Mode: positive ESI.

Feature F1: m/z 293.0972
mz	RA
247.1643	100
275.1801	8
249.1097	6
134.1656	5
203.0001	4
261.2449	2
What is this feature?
Tentative composition C10H17N2O8+. Another ion of the same compound would help confirm this. Some main peaks are unassigned, so the spectrum may be mixed. It comes off at 3.8 min.

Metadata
Organism or sample type: Homo sapiens
Instrument: LTQ Orbitrap Velos (Thermo Scientific)
Material: maternal plasma
Data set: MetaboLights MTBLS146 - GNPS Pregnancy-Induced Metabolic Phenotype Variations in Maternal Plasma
